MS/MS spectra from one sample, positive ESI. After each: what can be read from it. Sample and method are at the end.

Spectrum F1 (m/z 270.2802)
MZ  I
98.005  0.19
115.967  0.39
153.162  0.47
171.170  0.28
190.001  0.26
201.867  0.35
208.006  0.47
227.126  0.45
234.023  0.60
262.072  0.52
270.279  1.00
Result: Ion formula probably C17H36NO+. A better scan would help confirm this. Some main peaks are unassigned, so the spectrum may be mixed. Retention time: 8.4 min.

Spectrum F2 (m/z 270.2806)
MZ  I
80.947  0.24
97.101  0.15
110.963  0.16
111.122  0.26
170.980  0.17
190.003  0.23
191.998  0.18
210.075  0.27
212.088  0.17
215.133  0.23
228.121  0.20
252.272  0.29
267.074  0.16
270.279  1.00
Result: Ion formula probably C17H36NO+. A better scan would help confirm this. Some main peaks are unassigned, so the spectrum may be mixed. Retention time: 8.4 min.

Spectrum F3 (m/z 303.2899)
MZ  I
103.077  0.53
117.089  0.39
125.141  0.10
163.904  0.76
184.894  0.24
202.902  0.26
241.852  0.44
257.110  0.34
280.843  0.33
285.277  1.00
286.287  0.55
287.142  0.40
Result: Ion formula probably C18H39O3+. This ion alone may not settle the call. Some main peaks are unassigned, so the spectrum may be mixed. Retention time: 8.5 min.

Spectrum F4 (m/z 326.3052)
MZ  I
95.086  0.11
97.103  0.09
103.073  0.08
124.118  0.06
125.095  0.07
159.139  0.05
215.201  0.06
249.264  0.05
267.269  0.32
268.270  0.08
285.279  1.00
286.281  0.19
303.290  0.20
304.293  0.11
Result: Ion formula C20H40NO2+; adduct and structure open. A better scan would help confirm this. Retention time: 8.5 min.
Assigned peaks: 285.279 = C18H37O2+; 267.269 = C18H35O+; 215.201 = C13H27O2+; 159.139 = C9H19O2+; 125.095 = C8H13O+; 95.086 = C7H11+
Ranked candidates for C20H36O2 [M+NH4]+: 0.20 Sclareol, C=CC(C)(O)CCC1C(C)(O)CCC2C(C)(C)CCCC21C; 0.80 something else

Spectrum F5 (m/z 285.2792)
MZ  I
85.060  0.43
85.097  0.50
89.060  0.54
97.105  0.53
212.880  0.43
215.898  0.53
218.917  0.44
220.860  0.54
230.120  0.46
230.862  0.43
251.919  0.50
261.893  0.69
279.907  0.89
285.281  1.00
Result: Ion formula probably C18H37O2+. Some main peaks are unassigned, so the spectrum may be mixed. Retention time: 8.5 min.

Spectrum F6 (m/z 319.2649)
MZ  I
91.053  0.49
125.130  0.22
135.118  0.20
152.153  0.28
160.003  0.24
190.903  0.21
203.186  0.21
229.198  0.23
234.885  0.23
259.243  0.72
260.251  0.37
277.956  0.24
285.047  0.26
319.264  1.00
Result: Ion formula probably C21H35O2+. Some main peaks are unassigned, so the spectrum may be mixed. Retention time: 8.7 min.

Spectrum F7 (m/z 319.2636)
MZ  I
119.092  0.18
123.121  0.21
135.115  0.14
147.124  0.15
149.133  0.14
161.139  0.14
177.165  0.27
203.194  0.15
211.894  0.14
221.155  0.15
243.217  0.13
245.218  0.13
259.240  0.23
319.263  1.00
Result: Ion formula C21H35O2+; adduct and structure open. Some main peaks are unassigned, so the spectrum may be mixed. Retention time: 8.7 min.

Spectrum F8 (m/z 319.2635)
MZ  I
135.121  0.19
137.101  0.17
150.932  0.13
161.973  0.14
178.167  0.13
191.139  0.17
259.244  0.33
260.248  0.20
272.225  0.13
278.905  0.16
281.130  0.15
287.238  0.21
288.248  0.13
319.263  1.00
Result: Ion formula probably C21H35O2+. Some main peaks are unassigned, so the spectrum may be mixed. Retention time: 8.7 min.

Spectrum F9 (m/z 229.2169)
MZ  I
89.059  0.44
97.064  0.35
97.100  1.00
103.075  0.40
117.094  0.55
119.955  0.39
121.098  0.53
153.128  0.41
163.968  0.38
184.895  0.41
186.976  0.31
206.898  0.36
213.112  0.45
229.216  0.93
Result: Ion formula C14H29O2+; adduct and structure open. May be an in-source fragment. Some main peaks are unassigned, so the spectrum may be mixed. Retention time: 8.8 min.

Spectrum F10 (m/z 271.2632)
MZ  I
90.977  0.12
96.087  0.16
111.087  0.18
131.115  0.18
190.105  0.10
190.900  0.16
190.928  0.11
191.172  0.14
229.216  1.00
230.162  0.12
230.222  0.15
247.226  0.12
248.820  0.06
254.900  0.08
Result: Ion C17H35O2+, likely [M+H]+ of C17H34O2; structure open. Retention time: 8.8 min.

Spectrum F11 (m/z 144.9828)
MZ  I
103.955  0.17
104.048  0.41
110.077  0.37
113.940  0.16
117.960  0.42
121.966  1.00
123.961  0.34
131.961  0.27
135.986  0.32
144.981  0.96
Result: Likely inorganic or metal-containing ion. A better scan would help confirm this. Retention time: 8.8 min.

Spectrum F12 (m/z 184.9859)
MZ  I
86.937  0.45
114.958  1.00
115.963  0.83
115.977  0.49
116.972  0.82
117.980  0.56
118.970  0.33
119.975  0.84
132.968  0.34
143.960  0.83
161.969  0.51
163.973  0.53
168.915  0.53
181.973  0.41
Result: Likely inorganic or metal-containing ion. A better scan would help confirm this. Retention time: 8.9 min.

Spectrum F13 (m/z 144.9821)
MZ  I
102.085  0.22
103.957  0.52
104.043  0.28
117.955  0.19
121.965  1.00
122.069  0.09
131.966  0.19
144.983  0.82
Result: Likely inorganic or metal-containing ion. Retention time: 8.9 min.

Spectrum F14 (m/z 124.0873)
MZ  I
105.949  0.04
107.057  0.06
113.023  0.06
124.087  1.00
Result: Ion formula probably C6H10N3+. Retention time: 9.0 min.

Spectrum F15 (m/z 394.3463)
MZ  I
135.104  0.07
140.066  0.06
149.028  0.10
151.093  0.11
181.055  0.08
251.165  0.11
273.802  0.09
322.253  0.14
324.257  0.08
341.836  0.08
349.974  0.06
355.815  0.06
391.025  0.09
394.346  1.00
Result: Ion formula probably C28H44N+. This spectrum alone may not be enough to confirm it. Retention time: 9.0 min.

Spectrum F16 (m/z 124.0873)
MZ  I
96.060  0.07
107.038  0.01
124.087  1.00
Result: Ion formula C6H10N3+; adduct and structure open. A better scan would help confirm this. Retention time: 9.0 min.

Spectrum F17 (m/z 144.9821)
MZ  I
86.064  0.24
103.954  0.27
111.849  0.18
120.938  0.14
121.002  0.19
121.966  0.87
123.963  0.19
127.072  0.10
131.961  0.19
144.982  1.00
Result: Likely inorganic or metal-containing ion. Retention time: 9.1 min.

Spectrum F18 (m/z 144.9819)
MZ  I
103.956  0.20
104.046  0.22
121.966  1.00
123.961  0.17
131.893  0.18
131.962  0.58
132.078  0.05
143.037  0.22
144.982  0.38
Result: Probably not a sample metabolite as such: iron adduct ion, FeC3H7NO2+. A better scan would help confirm this. Retention time: 9.2 min.

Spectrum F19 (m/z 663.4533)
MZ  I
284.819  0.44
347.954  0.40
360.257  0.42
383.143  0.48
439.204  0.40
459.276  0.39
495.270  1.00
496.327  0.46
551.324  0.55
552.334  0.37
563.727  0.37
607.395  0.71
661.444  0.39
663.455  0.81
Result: Ion C42H64O4P+, likely [M+H]+ of C42H63O4P; structure open. Some main peaks are unassigned, so the spectrum may be mixed. Retention time: 9.2 min.

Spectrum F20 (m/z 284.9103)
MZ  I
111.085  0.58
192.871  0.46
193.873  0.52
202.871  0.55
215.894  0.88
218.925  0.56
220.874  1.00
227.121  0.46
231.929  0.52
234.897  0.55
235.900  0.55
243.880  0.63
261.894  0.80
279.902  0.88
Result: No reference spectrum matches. Formula: undetermined. Retention time: 9.2 min.

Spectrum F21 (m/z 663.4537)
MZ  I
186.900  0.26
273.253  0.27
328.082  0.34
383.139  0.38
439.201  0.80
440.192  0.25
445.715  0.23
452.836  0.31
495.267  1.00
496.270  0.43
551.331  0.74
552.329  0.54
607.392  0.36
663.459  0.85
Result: [M+H]+ of C42H63O4P; best candidate, uncertain: Tris(2,4-di-tert-butylphenyl)phosphate, CC(C)(C)c1ccc(OP(=O)(Oc2ccc(C(C)(C)C)cc2C(C)(C)C)Oc2ccc(C(C)(C)C)cc2C(C)(C)C)c(C(C)(C)C)c1. Some main peaks are unassigned, so the spectrum may be mixed. Retention time: 9.2 min.

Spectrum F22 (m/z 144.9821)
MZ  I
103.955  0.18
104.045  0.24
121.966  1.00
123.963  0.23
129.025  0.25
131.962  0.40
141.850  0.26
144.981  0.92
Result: Probably not a sample metabolite as such: iron adduct ion, FeC3H7NO2+. A better scan would help confirm this. Retention time: 9.2 min.

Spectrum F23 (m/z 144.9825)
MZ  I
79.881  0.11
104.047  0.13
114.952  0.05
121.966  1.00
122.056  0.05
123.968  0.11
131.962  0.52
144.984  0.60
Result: Likely inorganic or metal-containing ion. Retention time: 9.3 min.

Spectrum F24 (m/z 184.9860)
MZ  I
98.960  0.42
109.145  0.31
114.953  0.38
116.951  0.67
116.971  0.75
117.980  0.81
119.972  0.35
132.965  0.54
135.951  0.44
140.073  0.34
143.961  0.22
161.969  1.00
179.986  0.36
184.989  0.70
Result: Likely inorganic or metal-containing ion. A better scan would help confirm this. Retention time: 9.3 min.

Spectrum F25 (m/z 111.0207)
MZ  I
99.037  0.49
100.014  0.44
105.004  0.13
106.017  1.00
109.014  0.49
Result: Ion formula probably C2H8O3P+. Some main peaks are unassigned, so the spectrum may be mixed. Retention time: 9.3 min.

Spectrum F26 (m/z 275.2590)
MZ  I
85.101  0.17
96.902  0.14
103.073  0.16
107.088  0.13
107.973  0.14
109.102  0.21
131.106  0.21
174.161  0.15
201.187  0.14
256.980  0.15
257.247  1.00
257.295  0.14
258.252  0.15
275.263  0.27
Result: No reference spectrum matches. Candidate ion formulas, none certain: C16H35O3+ 0.71. Top candidate: [M+H]+ of C16H34O3. If C16H35O3+: assigned ions: 257.247 C16H33O2+, 131.106 C7H15O2+, 109.102 C8H13+, 85.101 C6H13+. Losses from the precursor: H2O to 257.247. Retention time: 9.3 min.

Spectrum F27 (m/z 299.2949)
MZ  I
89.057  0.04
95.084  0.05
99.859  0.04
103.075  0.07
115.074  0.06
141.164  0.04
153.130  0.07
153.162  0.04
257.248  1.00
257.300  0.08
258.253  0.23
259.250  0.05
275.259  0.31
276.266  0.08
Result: [M+H]+ of C19H38O2; a weak lead is Isopropyl palmitate, CCCCCCCCCCCCCCCC(=O)OC(C)C or something close to it. Likely class: Fatty Acyls. Retention time: 9.4 min.
Assigned peaks: 257.248 = C16H33O2+; 141.164 = C10H21+; 103.075 = C5H11O2+; 95.084 = C7H11+
Ranked candidates for C19H38O2 [M+H]+: 0.32 Isopropyl palmitate, CCCCCCCCCCCCCCCC(=O)OC(C)C; 0.07 Methyl stearate, CCCCCCCCCCCCCCCCCC(=O)OC; 0.61 something else

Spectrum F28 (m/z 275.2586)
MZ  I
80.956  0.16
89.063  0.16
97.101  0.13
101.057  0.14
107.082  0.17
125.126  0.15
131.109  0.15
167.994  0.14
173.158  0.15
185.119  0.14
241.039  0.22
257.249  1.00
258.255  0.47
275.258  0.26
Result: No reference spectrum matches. Candidate ion formulas, none certain: C16H35O3+ 0.76. Top candidate: [M+H]+ of C16H34O3. If C16H35O3+: assigned ions: 257.249 C16H33O2+, 97.101 C7H13+. Retention time: 9.4 min.

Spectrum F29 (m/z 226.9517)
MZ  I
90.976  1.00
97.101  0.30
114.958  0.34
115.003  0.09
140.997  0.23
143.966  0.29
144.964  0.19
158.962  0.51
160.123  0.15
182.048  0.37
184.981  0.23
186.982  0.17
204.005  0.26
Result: Likely inorganic or metal-containing ion. A better scan would help confirm this. Retention time: 9.4 min.

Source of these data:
Study organism: Homo sapiens
Acquired on: maXis
Study design: Personal beauty products brought in by volunteers were analysed by LC-MS/MS to catalogue ingredients that later appear on skin. The products were sampled before the study (T0) and when volunteers returned to their normal routine (weeks 7-9). Each run is one product from one volunteer.
Preparation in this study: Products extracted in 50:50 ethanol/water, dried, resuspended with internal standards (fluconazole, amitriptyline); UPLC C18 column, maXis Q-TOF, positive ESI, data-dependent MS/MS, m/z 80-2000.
This injection: material: personal beauty product; method: UPLC-Q-TOF maXis positive mode
Project: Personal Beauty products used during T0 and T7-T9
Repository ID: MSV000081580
